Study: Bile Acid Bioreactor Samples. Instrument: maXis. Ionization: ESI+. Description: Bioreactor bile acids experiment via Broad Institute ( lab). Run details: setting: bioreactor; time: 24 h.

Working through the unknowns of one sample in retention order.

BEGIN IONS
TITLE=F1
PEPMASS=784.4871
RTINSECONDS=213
89.060 34 C4H9O2+ from *CCOCCO
133.086 100 C6H13O3+ from *CCOCCOCCO
134.086 8
136.077 7
141.102 7
175.098 11 C8H15O4+
177.113 55 C8H17O4+ from *CCOCCOCCOCCO
178.113 10
221.137 11 C10H21O5+ from *CCOCCOCCOCCOCCO
229.159 9 C16H21O+
230.114 13
244.131 14 C15H18NO2+
245.120 8
283.176 7 C12H27O7+ from *OCCOCCOCCOCCOCCOCCO
309.190 6 C14H29O7+ from *CCOCCOCCOCCOCCOCCOCCO
357.207 5 C22H29O4+
360.186 7 C13H30NO10+
371.170 6 C18H27O8+
397.244 7 C18H37O9+ from *CCOCCOCCOCCOCCOCCOCCOCCOCCO
617.326 6
767.460 14 C34H71O18+
784.495 6 precursor
END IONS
[M+NH4]+ of C34H70O18, probably HO-PEG17-OH, OCCOCCOCCOCCOCCOCCOCCOCCOCCOCCOCCOCCOCCOCCOCCOCCOCCO. Confidence 0.85.
Candidates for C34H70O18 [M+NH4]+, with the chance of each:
- HO-PEG17-OH, OCCOCCOCCOCCOCCOCCOCCOCCOCCOCCOCCOCCOCCOCCOCCOCCOCCO (0.85)
- something else (0.15)

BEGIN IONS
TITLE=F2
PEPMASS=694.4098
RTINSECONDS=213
114.091 5 C6H12NO+
147.074 7
169.135 7 C9H17N2O+
197.129 8 C10H17N2O2+
227.175 17 C12H23N2O2+
237.160 5 C13H21N2O2+
244.129 100
245.132 15
255.169 13
352.225 15
440.249 8
451.289 4
END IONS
Likely formula C33H55N7O9 ([M+H]+, ion C33H56N7O9+). Confidence 0.74.

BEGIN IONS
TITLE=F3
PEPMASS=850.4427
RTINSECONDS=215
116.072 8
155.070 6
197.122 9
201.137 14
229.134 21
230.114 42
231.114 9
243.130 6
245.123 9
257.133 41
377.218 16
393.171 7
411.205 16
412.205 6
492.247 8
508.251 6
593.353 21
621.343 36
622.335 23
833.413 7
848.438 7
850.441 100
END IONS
Mass differences fit NH3 to 833.413. Low-mass fragments fit 116.072 C5H10NO2+.

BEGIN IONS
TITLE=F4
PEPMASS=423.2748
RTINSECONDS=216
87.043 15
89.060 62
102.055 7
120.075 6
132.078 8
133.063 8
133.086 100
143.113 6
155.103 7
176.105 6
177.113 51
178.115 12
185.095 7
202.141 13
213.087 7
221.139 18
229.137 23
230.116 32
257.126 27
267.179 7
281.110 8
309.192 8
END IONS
Low-mass fragments fit 102.055 C4H8NO2+, 89.060 C4H9O2+, 87.043 C4H7O2+.

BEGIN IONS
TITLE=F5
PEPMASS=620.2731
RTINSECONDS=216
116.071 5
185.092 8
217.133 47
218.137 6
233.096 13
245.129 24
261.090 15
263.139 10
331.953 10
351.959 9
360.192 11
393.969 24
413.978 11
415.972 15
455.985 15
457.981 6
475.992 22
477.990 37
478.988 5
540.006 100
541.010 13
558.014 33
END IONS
Likely formula C29H41N5O8S ([M+H]+, ion C29H42N5O8S+). Much of the strong signal is not assigned to this ion.

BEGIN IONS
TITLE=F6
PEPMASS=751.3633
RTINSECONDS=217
136.078 16
166.088 11 C9H12NO2+
169.135 9 C9H17N2O+
197.126 12
209.088 8 C5H13N4O5+
215.137 8
233.128 31 C13H17N2O2+
261.124 35 C14H17N2O3+
263.136 62
326.171 50 C15H24N3O5+
341.180 10
342.182 13
360.195 25
392.179 21
428.215 9
461.238 16
462.240 8
489.234 100
490.245 17
491.233 7
588.306 13
751.369 72 precursor
END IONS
Likely CC(C)C(NC(=O)C1CCCN1C(=O)C(N)Cc1ccc(O)cc1)C(=O)NC(CCC(=O)O)C(=O)N1CCCC1C(=O)NC(Cc1ccccc1)C(=O)O or a close isomer (C38H50N6O10, [M+H]+). Class: Carboxylic acids and derivatives. Confidence 0.76.
Candidates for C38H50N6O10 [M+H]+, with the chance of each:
- CC(C)C(NC(=O)C1CCCN1C(=O)C(N)Cc1ccc(O)cc1)C(=O)NC(CCC(=O)O)C(=O)N1CCCC1C(=O)NC(Cc1ccccc1)C(=O)O (0.76)
- something else (0.24)

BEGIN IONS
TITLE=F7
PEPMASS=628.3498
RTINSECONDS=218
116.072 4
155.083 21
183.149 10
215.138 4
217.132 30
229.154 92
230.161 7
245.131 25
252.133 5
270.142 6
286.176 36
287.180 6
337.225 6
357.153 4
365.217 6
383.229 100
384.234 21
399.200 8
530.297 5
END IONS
Tentative composition C32H47N6O7+. What was isolated is the M+1 isotope of that ion. Confidence 0.62.

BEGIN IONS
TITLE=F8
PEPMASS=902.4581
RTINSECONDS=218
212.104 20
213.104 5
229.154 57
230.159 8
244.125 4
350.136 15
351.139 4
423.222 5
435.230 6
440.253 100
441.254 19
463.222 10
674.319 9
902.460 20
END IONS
Tentatively CCC(C)C(NC(=O)C1CCCN1C(=O)C(CC(N)=O)NC(=O)C1CCCN1C(=O)C(NC(=O)C(CC(=O)O)NC(=O)C(CO)NC(=O)C(N)Cc1ccccc1)C(C)CC)C(=O)O or a related isomer (C42H63N9O13, [M+H]+). Confidence 0.50.
Candidates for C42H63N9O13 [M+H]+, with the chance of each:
- CCC(C)C(NC(=O)C1CCCN1C(=O)C(CC(N)=O)NC(=O)C1CCCN1C(=O)C(NC(=O)C(CC(=O)O)NC(=O)C(CO)NC(=O)C(N)Cc1ccccc1)C(C)CC)C(=O)O (0.28)
- something else (0.72)

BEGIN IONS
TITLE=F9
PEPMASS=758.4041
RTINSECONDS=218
199.108 5 C9H15N2O3+
217.133 14 C13H17N2O+
227.102 23
245.128 14 C14H17N2O2+
268.164 11
344.180 100
345.182 17
387.237 5
415.232 5
491.246 5
588.299 34
589.303 11
758.400 7 precursor
END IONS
Likely formula C37H55N7O10 ([M+H]+, ion C37H56N7O10+). Class: Carboxylic acids and derivatives. Confidence 0.88.
Candidates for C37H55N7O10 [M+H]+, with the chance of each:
- CC(NC(=O)C(N)C(C)C)C(=O)N1CCCC1C(=O)NC(Cc1ccccc1)C(=O)N1CCCC1C(=O)NC(CCC(=O)O)C(=O)NC(C(=O)O)C(C)C (in silico) (0.22)
- something else (0.78)

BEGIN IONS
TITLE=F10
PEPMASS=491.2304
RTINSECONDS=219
104.054 38 C4H10NS+
116.070 20 C5H10NO2+
120.080 21 C8H10N+
173.130 26 C8H17N2O2+
181.094 19
195.122 12
201.103 26 C12H13N2O+
211.140 13 C6H19N4O4+
217.133 100 C13H17N2O+
218.139 14
226.120 33
229.098 26
229.155 54 C11H21N2O3+
243.106 15
245.126 18
263.137 40
264.144 10 C15H22NOS+
326.207 10
340.159 35 C17H26NO4S+
376.168 39
437.213 20
453.246 12
END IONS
Tentative composition C24H35N4O5S+. Confidence 0.56.

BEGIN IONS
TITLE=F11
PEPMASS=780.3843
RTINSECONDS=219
86.097 3 C5H12N+
136.076 2 C8H10NO+
155.086 2 C12H11+
215.135 3
228.128 2 C5H18N5O5+
229.154 4
230.114 3
244.129 10
245.127 5
270.145 8
271.148 2
279.130 3
305.159 3
326.206 3
329.179 4
341.179 4
356.216 2
428.224 4
681.322 10
682.318 5
777.421 2
780.391 100 precursor
END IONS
Likely formula C37H55N7O10 ([M+Na]+, ion C37H55N7NaO10+). Another ion of the same compound would help confirm this. Confidence 0.74.

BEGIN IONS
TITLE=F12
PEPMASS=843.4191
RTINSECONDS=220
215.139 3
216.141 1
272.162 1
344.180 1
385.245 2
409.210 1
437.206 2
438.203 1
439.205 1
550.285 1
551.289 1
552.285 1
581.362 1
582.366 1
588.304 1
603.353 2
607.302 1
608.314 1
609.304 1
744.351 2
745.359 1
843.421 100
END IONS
Likely formula C38H60N8O12 ([M+Na]+, ion C38H60N8NaO12+). Another ion of the same compound would help confirm this. Confidence 0.87.

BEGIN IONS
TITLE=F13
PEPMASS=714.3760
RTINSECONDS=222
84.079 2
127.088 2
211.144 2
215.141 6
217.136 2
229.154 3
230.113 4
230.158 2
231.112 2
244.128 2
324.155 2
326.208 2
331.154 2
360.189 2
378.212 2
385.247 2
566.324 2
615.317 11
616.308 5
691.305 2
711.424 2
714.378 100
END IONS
Low-mass fragments fit 127.088 C6H11N2O+, 84.079 C5H10N+.

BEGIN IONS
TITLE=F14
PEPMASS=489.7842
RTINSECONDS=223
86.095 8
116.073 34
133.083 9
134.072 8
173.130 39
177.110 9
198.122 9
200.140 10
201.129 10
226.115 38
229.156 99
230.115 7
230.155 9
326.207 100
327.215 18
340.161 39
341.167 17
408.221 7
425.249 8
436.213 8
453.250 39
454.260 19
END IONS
Low-mass fragments fit 86.095 C5H12N+.

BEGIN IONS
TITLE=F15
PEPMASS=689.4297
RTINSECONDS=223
110.072 16 C5H8N3+
155.082 24 C7H11N2O2+
183.148 24
197.126 14
211.146 21
213.125 38 C10H17N2O3+
215.141 28
223.149 19
229.110 10
229.154 100
230.161 15 C9H20N5O2+
244.125 14 C5H18N5O6+
249.092 9
251.150 53
261.124 9
272.162 11
312.192 13
313.197 8
364.236 8
439.299 18
461.286 16
478.256 9 C24H36N3O7+
END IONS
Tentatively CC(C)CC(N)C(=O)NC(Cc1cnc[nH]1)C(=O)NC(CC(C)C)C(=O)N1CCCC1C(=O)NC(CC(C)C)C(=O)N1CCCC1C(=O)O or a related isomer (C34H56N8O7, [M+H]+). Confidence 0.51.
